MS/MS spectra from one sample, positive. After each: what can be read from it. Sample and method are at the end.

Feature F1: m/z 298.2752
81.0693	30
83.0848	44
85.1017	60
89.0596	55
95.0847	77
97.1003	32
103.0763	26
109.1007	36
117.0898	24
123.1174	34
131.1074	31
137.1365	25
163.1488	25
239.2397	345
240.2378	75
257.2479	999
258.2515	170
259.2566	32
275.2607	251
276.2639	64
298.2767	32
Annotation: Tentative composition C18H36NO2+. A better scan would help confirm this. Elutes at 10.0 min.
Annotated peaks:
- 83.0848 C6H11+
- 85.1017 C6H13+
- 95.0847 C7H11+
- 257.2479 C16H33O2+ loss of C2H3N
- 298.2767 C18H36NO2+ (precursor)

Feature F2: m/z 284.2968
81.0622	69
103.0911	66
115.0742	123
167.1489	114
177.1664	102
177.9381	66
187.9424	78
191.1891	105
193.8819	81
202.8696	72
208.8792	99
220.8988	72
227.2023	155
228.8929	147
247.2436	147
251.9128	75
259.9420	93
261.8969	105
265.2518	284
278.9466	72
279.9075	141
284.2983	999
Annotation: Formula: undetermined. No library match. Elutes at 10.1 min.

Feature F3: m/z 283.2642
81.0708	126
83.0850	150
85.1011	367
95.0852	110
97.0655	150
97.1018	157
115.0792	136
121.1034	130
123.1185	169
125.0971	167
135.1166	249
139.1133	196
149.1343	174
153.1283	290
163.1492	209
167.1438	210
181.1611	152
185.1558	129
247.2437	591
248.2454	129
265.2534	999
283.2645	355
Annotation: Ion formula C18H35O2+; adduct and structure open. A better scan would help confirm this. Elutes at 10.2 min.
Annotated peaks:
- 81.0708 C6H9+
- 83.0850 C6H11+
- 85.1011 C6H13+ loss of C12H22O2
- 95.0852 C7H11+ loss of C11H24O2
- 97.0655 C6H9O+ loss of C12H26O
- 97.1018 C7H13+ loss of C11H22O2
- 125.0971 C8H13O+ loss of C10H22O
- 135.1166 C10H15+ loss of C8H20O2
- 153.1283 C10H17O+ loss of C8H18O
- 167.1438 C11H19O+ loss of C7H16O
- 265.2534 C18H33O+ loss of H2O
- 283.2645 C18H35O2+ (precursor)

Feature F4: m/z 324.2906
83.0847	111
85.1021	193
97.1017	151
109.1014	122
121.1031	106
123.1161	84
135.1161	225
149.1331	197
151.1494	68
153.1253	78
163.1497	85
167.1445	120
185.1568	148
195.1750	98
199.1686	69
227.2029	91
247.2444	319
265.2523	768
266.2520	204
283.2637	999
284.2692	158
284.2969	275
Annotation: Tentative composition C20H38NO2+. A better scan would help confirm this. Elutes at 10.2 min.
Annotated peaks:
- 83.0847 C6H11+
- 85.1021 C6H13+
- 97.1017 C7H13+
- 109.1014 C8H13+
- 123.1161 C9H15+
- 135.1161 C10H15+ loss of C10H23NO2
- 149.1331 C11H17+ loss of C9H21NO2
- 195.1750 C13H23O+ loss of C7H15NO
- 199.1686 C12H23O2+ loss of C8H15N
- 265.2523 C18H33O+ loss of C2H5NO
- 283.2637 C18H35O2+ loss of C2H3N

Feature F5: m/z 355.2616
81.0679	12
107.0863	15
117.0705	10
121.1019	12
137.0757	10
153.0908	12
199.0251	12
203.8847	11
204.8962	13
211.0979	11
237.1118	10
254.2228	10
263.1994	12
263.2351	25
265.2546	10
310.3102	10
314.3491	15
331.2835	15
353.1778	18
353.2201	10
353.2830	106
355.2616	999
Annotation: Tentative composition C22H36NaO2+. Elutes at 10.2 min.

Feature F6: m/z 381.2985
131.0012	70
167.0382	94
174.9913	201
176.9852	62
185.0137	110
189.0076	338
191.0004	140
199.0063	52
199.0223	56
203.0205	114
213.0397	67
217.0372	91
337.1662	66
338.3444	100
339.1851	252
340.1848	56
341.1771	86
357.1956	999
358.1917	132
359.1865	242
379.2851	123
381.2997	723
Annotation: Tentative composition C21H42NaO4+. This ion alone may not settle the call. Much of the strong signal is not assigned to this ion. Elutes at 10.2 min.

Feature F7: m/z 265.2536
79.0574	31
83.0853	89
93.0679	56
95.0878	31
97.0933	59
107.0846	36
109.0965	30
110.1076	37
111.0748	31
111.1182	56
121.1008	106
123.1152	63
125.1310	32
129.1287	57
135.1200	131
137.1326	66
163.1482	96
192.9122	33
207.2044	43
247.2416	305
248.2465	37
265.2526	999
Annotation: Ion formula C18H33O+; adduct and structure open. Elutes at 10.2 min.

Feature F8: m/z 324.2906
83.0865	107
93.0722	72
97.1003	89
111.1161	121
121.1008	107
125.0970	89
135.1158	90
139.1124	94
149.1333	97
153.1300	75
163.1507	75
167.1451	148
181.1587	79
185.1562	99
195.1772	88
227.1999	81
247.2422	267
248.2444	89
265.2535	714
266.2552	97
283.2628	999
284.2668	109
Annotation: Tentative composition C20H38NO2+. Elutes at 10.2 min.
Annotated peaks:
- 83.0865 C6H11+
- 111.1161 C8H15+
- 121.1008 C9H13+
- 125.0970 C8H13O+ loss of C12H25NO
- 139.1124 C9H15O+ loss of C11H23NO
- 149.1333 C11H17+ loss of C9H21NO2
- 181.1587 C12H21O+ loss of C8H17NO
- 227.1999 C14H27O2+ loss of C6H11N
- 247.2422 C18H31+ loss of C2H7NO2
- 265.2535 C18H33O+ loss of C2H5NO
- 283.2628 C18H35O2+ loss of C2H3N

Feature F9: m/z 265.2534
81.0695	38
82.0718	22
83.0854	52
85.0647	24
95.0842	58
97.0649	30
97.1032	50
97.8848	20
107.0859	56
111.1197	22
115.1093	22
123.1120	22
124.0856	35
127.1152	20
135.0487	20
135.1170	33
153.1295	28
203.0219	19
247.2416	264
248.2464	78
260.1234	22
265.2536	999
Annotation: Likely the lipid FA 18:1 (C18H34O2, [M+H-H2O]+). Elutes at 10.2 min.
Annotated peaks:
- 81.0695 C6H9+ loss of C12H24O
- 83.0854 C6H11+ loss of C12H22O
- 85.0647 C5H9O+ loss of C13H24
- 97.0649 C6H9O+ loss of C12H24
- 107.0859 C8H11+ loss of C10H22O
- 135.1170 C10H15+ loss of C8H18O
- 247.2416 C18H31+ loss of H2O
- 265.2536 C18H33O+ (precursor)

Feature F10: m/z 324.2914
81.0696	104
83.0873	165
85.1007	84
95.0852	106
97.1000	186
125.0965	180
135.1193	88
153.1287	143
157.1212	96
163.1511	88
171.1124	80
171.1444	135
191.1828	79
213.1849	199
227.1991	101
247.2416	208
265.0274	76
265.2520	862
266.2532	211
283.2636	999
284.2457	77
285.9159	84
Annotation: Tentative composition C20H38NO2+. Elutes at 10.2 min.
Annotated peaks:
- 81.0696 C6H9+
- 85.1007 C6H13+
- 95.0852 C7H11+
- 125.0965 C8H13O+ loss of C12H25NO
- 213.1849 C13H25O2+ loss of C7H13N
- 247.2416 C18H31+ loss of C2H7NO2
- 265.2520 C18H33O+ loss of C2H5NO
- 283.2636 C18H35O2+ loss of C2H3N

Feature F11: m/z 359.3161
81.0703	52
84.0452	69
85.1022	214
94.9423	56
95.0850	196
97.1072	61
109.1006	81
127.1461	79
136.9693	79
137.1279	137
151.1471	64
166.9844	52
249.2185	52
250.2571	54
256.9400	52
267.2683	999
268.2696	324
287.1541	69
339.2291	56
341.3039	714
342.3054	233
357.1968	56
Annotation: Likely formula C21H42O4 ([M+H]+, ion C21H43O4+). A better scan would help confirm this. Elutes at 10.3 min.
Annotated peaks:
- 81.0703 C6H9+
- 85.1022 C6H13+
- 95.0850 C7H11+
- 109.1006 C8H13+
- 267.2683 C18H35O+ loss of C3H8O3
- 341.3039 C21H41O3+ loss of H2O

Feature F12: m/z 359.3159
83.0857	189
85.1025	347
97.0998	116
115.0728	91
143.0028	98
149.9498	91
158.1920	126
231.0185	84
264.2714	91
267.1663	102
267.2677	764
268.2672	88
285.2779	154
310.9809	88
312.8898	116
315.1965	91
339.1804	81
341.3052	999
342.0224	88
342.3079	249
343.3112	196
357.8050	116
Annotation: Likely formula C21H42O4 ([M+H]+, ion C21H43O4+). Likely class: Glycerolipids. Elutes at 10.3 min.
Annotated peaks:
- 83.0857 C6H11+
- 267.2677 C18H35O+ loss of C3H8O3
- 285.2779 C18H37O2+ loss of C3H6O2
- 341.3052 C21H41O3+ loss of H2O

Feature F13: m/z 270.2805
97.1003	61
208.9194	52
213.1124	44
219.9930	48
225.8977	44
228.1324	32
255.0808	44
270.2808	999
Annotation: Tentative composition C17H36NO+. A better scan would help confirm this. Elutes at 10.7 min.

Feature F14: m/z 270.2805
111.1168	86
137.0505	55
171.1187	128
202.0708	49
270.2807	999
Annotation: Tentative composition C17H36NO+. A better scan would help confirm this. Elutes at 10.7 min.

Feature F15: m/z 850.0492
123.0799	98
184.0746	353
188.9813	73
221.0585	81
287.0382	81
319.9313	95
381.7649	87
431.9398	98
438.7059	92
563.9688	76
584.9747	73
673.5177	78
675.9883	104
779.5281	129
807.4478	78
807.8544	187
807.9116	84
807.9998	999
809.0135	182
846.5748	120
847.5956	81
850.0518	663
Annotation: Precursor loses C3H6 to 807.9998. Formula: undetermined. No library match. Elutes at 10.7 min.

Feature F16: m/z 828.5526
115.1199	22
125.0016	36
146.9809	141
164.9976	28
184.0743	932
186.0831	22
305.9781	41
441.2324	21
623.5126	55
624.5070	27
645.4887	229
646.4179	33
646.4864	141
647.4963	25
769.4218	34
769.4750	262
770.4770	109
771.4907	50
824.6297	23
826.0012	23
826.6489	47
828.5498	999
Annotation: Tentative composition C46H80NNaO8P+. Likely class: Glycerophospholipids. Elutes at 10.9 min.
Annotated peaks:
- 305.9781 C10H6NNaO7P+
- 769.4750 C43H71NaO8P+ loss of C3H9N
- 771.4907 C43H73NaO8P+ loss of C3H7N
- 828.5498 C46H80NNaO8P+ (precursor)

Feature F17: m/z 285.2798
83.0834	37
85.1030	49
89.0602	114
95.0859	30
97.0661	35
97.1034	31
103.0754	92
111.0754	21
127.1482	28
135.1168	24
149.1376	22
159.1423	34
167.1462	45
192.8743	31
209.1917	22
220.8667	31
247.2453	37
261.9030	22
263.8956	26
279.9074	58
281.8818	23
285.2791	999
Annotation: Ion formula C18H37O2+; adduct and structure open. Elutes at 11.0 min.

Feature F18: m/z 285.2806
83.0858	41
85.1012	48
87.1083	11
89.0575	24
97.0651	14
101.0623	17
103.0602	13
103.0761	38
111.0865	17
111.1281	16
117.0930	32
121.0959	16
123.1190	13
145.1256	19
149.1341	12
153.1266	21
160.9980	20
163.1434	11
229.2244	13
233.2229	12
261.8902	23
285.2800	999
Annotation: Tentative composition C18H37O2+. Elutes at 11.0 min.

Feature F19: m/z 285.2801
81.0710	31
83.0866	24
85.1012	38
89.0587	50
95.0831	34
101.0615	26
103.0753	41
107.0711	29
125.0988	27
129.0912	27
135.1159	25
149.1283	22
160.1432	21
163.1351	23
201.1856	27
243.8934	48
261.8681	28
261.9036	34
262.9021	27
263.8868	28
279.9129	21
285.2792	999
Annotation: Tentative composition C18H37O2+. Elutes at 11.0 min.

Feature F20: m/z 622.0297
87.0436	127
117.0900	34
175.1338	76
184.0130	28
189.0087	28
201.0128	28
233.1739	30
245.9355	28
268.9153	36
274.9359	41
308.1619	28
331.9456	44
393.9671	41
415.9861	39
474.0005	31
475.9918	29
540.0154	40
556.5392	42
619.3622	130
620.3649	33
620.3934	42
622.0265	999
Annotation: Fragments with one fitting formula: 87.0436 C4H7O2+. Formula: undetermined. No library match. Elutes at 11.1 min.

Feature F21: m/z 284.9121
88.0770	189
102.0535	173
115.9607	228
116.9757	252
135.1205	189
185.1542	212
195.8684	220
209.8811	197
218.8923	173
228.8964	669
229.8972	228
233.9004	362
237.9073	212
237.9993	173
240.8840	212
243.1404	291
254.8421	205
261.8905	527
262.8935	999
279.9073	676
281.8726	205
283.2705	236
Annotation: Reads as inorganic or metal-containing ion. Elutes at 11.2 min.

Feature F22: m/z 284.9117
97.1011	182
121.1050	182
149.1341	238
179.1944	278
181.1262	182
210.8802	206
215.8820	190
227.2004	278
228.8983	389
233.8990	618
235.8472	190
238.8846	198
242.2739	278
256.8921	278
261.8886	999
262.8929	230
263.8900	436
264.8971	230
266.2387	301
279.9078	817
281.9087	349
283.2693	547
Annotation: Reads as inorganic or metal-containing ion. Elutes at 11.2 min.

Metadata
Organism or sample type: Mus musculus
Instrument: Bruker impact HD (Q-TOF)
Sample: time: embryonic day 17.5; material: maternal small intestine
Project: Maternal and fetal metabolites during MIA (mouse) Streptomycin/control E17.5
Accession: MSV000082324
